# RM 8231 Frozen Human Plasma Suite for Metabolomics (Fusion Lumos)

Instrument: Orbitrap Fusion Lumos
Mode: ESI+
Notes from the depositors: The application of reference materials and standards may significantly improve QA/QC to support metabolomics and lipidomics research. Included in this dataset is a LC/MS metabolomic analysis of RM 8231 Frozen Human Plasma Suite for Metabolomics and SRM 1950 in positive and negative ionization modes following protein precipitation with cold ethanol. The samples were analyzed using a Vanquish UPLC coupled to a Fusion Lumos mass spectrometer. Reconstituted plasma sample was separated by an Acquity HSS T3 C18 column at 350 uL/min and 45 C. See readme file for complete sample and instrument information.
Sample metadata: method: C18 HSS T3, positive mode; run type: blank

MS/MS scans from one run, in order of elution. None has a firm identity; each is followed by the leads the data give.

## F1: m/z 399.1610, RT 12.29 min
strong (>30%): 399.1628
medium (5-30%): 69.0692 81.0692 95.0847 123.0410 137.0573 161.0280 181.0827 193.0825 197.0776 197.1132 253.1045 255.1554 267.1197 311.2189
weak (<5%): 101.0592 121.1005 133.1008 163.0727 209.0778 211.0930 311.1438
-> Fragments with one fitting formula: 133.1008 C10H13+, 121.1005 C9H13+, 101.0592 C5H9O2+, 95.0847 C7H11+, 81.0692 C6H9+, 69.0692 C5H9+. No confident formula. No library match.

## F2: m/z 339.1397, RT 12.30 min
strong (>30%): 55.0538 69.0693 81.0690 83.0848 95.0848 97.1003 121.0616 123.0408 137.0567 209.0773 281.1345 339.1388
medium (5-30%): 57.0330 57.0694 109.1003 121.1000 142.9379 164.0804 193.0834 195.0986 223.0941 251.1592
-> Best ion formula, uncertain: C15H24NaO7+. Estimated probability 0.64.
Annotated peaks: 339.1388 precursor; 281.1345 C13H22NaO5+; 251.1592 C13H24NaO3+; 223.0941 C12H15O4+; 209.0773 C9H14NaO4+; 195.0986 C9H16NaO3+; 137.0567 C6H10NaO2+; 123.0408 C5H8NaO2+; 121.1000 C9H13+; 121.0616 C6H10NaO+; 109.1003 C8H13+; 97.1003 C7H13+; 95.0848 C7H11+; 83.0848 C6H11+; 81.0690 C6H9+; 69.0693 C5H9+; 57.0694 C4H9+; 57.0330 C3H5O+; 55.0538 C4H7+

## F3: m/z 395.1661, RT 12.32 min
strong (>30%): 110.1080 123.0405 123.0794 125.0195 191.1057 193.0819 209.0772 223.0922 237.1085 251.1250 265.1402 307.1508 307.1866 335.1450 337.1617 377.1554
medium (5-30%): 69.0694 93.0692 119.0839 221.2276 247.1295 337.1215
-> Best ion formula, uncertain: C18H28NaO8+. Estimated probability 0.59.
Annotated peaks: 377.1554 C18H26NaO7+; 337.1617 C18H25O6+; 335.1450 C16H24NaO6+; 307.1866 C16H28NaO4+; 307.1508 C17H23O5+; 251.1250 C14H19O4+; 247.1295 C13H20NaO3+; 237.1085 C11H18NaO4+; 223.0922 C10H16NaO4+; 209.0772 C9H14NaO4+; 193.0819 C9H14NaO3+; 191.1057 C12H15O2+; 125.0195 C4H6NaO3+; 123.0794 C8H11O+; 123.0405 C5H8NaO2+; 119.0839 C9H11+; 93.0692 C7H9+; 69.0694 C5H9+
